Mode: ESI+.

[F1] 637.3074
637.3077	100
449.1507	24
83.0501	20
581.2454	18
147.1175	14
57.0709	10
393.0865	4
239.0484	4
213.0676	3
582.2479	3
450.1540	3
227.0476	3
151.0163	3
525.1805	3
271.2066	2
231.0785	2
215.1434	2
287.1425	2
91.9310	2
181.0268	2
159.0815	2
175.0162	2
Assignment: Ion formula probably C33H51O8P2+. Retention 5.2 min.
Assigned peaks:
637.3077: precursor
581.2454: C29H43O8P2+
525.1805: C25H35O8P2+
449.1507: C19H31O8P2+
393.0865: C15H23O8P2+
287.1425: C14H24O4P+
271.2066: C19H27O+
239.0484: C11H12O4P+
231.0785: C10H16O4P+
227.0476: C10H12O4P+
215.1434: C15H19O+
213.0676: C10H14O3P+
181.0268: C5H10O5P+
175.0162: C6H8O4P+
159.0815: C11H11O+
151.0163: C4H8O4P+
147.1175: C11H15+
83.0501: C5H7O+
57.0709: C4H9+

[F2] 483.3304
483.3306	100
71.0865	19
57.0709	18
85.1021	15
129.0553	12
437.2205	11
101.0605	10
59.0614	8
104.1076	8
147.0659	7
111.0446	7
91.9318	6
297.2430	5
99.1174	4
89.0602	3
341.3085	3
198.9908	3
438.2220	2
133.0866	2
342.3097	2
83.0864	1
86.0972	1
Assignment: Low-mass fragments fit 104.1076 C5H14NO+, 99.1174 C7H15+, 89.0602 C4H9O2+, 86.0972 C5H12N+, 85.1021 C6H13+, 83.0864 C6H11+, 71.0865 C5H11+, 59.0614 C2H7N2+, 57.0709 C4H9+. Possible markers: 104.1076 (choline), 89.0602 (polyethylene glycol unit). No confident formula. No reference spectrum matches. Retention 5.3 min.

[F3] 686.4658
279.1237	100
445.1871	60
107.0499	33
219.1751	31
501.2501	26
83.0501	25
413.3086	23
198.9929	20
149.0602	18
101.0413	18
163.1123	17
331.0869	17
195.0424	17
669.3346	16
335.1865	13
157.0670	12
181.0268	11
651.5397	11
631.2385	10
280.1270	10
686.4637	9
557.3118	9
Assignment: C40H64NO8+; most likely C40H60O8 as [M+NH4]+. No structure assigned. Likely class: Benzene and substituted derivatives. A better scan would help confirm this. Retention 5.3 min.
Assigned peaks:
686.4637: precursor
557.3118: C32H45O8+
501.2501: C28H37O8+
445.1871: C24H29O8+
413.3086: C27H41O3+
335.1865: C19H27O5+
279.1237: C15H19O5+
219.1751: C15H23O+
163.1123: C11H15O+
157.0670: C11H9O+
149.0602: C9H9O2+
107.0499: C7H7O+
83.0501: C5H7O+
Chance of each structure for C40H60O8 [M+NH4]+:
CC(C)(C)c1cc(CCC(=O)OCC2(COC(=O)CCc3cc(C(C)(C)C)c(O)c(C(C)(C)C)c3)COCOC2)cc(C(C)(C)C)c1O (in silico), p=0.16
CC(COC=O)(COC(=O)CCc1cc(C(C)(C)C)c(O)c(C(C)(C)C)c1)COC(=O)CCc1cc(C(C)(C)C)c(O)c(C(C)(C)C)c1, p=0.03
none of these, p=0.81

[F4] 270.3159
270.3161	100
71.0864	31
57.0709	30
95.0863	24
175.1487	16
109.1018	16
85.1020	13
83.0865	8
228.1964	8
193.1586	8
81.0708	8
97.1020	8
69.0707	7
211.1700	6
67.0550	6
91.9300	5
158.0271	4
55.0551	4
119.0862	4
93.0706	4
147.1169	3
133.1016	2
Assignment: Composition C18H40N+; not identified further. Retention 5.3 min.

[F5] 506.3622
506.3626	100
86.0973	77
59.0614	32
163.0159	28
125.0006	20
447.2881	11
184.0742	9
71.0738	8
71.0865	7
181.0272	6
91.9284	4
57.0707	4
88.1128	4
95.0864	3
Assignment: Ion formula probably C26H53NO6P+. A better scan would help confirm this. Retention 5.3 min.
Assigned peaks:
506.3626: precursor
447.2881: C23H44O6P+
181.0272: C5H10O5P+
163.0159: C5H8O4P+
125.0006: C2H6O4P+
95.0864: C7H11+
88.1128: C5H14N+
86.0973: C5H12N+
71.0865: C5H11+
57.0707: C4H9+

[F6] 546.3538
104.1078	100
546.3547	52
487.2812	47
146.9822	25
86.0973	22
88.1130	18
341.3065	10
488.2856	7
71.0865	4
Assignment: C26H54NNaO7P+; most likely C26H54NO7P as [M+Na]+. No structure assigned. Retention 5.3 min.
Assigned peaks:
546.3547: precursor
487.2812: C23H45NaO7P+
341.3065: C21H41O3+
146.9822: C2H5NaO4P+
104.1078: C5H14NO+
88.1130: C5H14N+
86.0973: C5H12N+
71.0865: C5H11+

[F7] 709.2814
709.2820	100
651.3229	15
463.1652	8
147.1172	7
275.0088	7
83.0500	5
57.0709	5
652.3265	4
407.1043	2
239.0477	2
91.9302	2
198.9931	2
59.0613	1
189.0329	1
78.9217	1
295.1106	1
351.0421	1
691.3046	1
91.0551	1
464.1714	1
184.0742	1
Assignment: Low-mass fragments fit 59.0613 C2H7N2+, 57.0709 C4H9+. No confident formula. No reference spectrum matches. Retention 5.2 min.

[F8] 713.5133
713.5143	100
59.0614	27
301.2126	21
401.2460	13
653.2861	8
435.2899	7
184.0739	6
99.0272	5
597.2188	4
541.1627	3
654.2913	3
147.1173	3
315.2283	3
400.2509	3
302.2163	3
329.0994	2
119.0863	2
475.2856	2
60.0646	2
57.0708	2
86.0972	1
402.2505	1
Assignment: Low-mass fragments fit 147.1173 C11H15+, 119.0863 C9H11+, 59.0614 C2H7N2+, 57.0708 C4H9+. No confident formula. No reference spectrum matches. Retention 5.2 min.

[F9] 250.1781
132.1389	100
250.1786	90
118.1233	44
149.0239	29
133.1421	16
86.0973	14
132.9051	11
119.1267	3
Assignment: C13H25NNaO2+; most likely C13H25NO2 as [M+Na]+. No structure assigned. Another ion of the same compound would help confirm this. Retention 5.3 min.
Assigned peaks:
250.1786: precursor
132.1389: C7H18NO+
118.1233: C6H16NO+
86.0973: C5H12N+

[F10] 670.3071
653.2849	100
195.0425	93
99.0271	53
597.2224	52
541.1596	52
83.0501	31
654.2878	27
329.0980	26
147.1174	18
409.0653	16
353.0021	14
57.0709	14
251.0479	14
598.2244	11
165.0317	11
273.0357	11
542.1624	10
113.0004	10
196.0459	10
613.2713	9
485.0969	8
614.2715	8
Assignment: Neutral losses: NH3 to 653.2849. Low-mass fragments fit 147.1174 C11H15+, 57.0709 C4H9+. No confident formula. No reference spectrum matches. Retention 5.2 min.

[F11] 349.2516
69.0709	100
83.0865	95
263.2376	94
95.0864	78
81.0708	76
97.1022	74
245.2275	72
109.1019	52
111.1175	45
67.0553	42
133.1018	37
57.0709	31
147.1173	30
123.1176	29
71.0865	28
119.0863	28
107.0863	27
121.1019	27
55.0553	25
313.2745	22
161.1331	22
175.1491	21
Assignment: C19H38ClO3+; most likely C19H37ClO3 as [M+H]+. No structure assigned. Another ion of the same compound would help confirm this. Retention 5.2 min.
Assigned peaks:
313.2745: C19H37O3+
263.2376: C18H31O+
245.2275: C18H29+
175.1491: C13H19+
161.1331: C12H17+
147.1173: C11H15+
133.1018: C10H13+
123.1176: C9H15+
121.1019: C9H13+
119.0863: C9H11+
111.1175: C8H15+
109.1019: C8H13+
107.0863: C8H11+
97.1022: C7H13+
95.0864: C7H11+
83.0865: C6H11+
81.0708: C6H9+
71.0865: C5H11+
69.0709: C5H9+
67.0553: C5H7+
57.0709: C4H9+
55.0553: C4H7+

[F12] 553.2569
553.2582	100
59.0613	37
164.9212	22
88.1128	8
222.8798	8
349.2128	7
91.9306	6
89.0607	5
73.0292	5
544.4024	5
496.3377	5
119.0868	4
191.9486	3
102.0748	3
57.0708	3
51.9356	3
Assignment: Low-mass fragments fit 119.0868 C9H11+, 89.0607 C4H9O2+, 88.1128 C5H14N+, 73.0292 C3H5O2+, 59.0613 C2H7N2+, 57.0708 C4H9+. No confident formula. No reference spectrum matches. Retention 5.3 min.

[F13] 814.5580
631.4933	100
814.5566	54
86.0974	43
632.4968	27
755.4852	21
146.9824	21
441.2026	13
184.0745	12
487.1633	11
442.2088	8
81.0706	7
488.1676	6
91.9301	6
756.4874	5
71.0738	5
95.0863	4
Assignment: Probably PC 34:1;O2, C42H82NO10P, as [M+Na]+. Retention 5.2 min.
Assigned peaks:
814.5566: precursor
755.4852: C39H73NaO10P+
146.9824: C2H5NaO4P+
95.0863: C7H11+
86.0974: C5H12N+
81.0706: C6H9+

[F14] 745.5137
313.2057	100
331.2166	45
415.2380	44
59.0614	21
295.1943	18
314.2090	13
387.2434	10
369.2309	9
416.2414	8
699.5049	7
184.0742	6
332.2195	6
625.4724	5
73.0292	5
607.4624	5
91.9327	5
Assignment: Low-mass fragments fit 73.0292 C3H5O2+, 59.0614 C2H7N2+. Ranked ion formulas (unconfirmed): C41H69N4O8+ 0.16. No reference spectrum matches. Retention 5.3 min.

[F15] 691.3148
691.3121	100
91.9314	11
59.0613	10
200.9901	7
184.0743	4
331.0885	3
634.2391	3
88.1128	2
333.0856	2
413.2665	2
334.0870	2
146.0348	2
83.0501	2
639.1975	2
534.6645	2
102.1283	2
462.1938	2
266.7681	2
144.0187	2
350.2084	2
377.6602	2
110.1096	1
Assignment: Low-mass fragments fit 102.1283 C6H16N+, 88.1128 C5H14N+, 59.0613 C2H7N2+. No confident formula. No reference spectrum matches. Retention 5.2 min.

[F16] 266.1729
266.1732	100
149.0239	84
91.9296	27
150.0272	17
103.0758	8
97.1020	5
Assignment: Composition C13H25NNaO3+; not identified further. Another ion of the same compound would help confirm this. Much of the strong signal is not assigned to this ion. Retention 5.3 min.

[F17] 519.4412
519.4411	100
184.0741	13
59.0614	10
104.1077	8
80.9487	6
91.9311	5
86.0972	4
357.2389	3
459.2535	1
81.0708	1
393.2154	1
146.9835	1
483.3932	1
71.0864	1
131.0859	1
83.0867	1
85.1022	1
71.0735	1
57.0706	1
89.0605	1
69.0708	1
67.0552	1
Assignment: Low-mass fragments fit 104.1077 C5H14NO+, 89.0605 C4H9O2+, 86.0972 C5H12N+, 85.1022 C6H13+, 83.0867 C6H11+, 81.0708 C6H9+, 71.0864 C5H11+, 69.0708 C5H9+, 67.0552 C5H7+, 59.0614 C2H7N2+, 57.0706 C4H9+. Possible markers: 104.1077 (choline). No confident formula. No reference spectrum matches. Retention 5.3 min.

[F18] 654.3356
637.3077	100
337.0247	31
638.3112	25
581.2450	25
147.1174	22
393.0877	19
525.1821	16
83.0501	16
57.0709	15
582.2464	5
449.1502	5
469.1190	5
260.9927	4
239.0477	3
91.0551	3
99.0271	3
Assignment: [M+NH4]+ of C33H50O8P2; best candidate, uncertain: CC(C)(C)c1ccc(OP2(=O)OCC3(CO2)COP(=O)(Oc2ccc(C(C)(C)C)cc2C(C)(C)C)OC3)c(C(C)(C)C)c1. Retention 5.3 min.
Assigned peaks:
637.3077: C33H51O8P2+
581.2450: C29H43O8P2+
525.1821: C25H35O8P2+
469.1190: C21H27O8P2+
449.1502: C19H31O8P2+
393.0877: C15H23O8P2+
147.1174: C11H15+
83.0501: C5H7O+
57.0709: C4H9+
Chance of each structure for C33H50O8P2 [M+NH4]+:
CC(C)(C)c1ccc(OP2(=O)OCC3(CO2)COP(=O)(Oc2ccc(C(C)(C)C)cc2C(C)(C)C)OC3)c(C(C)(C)C)c1, p=0.61
none of these, p=0.39

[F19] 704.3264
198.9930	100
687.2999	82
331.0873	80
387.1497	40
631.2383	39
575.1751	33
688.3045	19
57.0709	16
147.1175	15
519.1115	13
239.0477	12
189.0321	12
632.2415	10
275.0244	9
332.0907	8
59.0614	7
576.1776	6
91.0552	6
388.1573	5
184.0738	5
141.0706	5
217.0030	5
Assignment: Neutral losses: NH3 to 687.2999. Low-mass fragments fit 147.1175 C11H15+, 141.0706 C11H9+, 91.0552 C7H7+, 59.0614 C2H7N2+, 57.0709 C4H9+. No confident formula. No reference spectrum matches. Retention 5.2 min.

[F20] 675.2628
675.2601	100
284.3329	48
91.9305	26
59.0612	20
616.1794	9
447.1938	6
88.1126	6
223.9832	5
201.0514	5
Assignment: Low-mass fragments fit 88.1126 C5H14N+, 59.0612 C2H7N2+. No confident formula. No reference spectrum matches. Retention 5.3 min.

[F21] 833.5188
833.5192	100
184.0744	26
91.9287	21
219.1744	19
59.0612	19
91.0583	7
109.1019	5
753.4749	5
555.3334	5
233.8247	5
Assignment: Low-mass fragments fit 109.1019 C8H13+, 59.0612 C2H7N2+. No confident formula. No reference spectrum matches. Retention 5.3 min.

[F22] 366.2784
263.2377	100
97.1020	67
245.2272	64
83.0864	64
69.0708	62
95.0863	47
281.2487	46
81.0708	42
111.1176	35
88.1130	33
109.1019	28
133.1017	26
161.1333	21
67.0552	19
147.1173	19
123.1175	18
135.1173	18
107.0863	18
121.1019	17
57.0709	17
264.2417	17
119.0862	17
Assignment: Composition C19H41ClNO3+; not identified further. Another ion of the same compound would help confirm this. Retention 5.2 min.
Assigned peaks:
161.1333: C12H17+
147.1173: C11H15+
135.1173: C10H15+
133.1017: C10H13+
123.1175: C9H15+
121.1019: C9H13+
119.0862: C9H11+
111.1176: C8H15+
109.1019: C8H13+
107.0863: C8H11+
97.1020: C7H13+
95.0863: C7H11+
83.0864: C6H11+
81.0708: C6H9+
69.0708: C5H9+
67.0552: C5H7+
57.0709: C4H9+

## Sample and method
Source: Homo sapiens
Instrument: Q-Exactive
Preparation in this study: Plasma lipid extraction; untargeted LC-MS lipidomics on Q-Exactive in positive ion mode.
Method: positive mode LC-MS, Q-Exactive
Material: plasma
Clinical group: early-stage lung cancer
Project: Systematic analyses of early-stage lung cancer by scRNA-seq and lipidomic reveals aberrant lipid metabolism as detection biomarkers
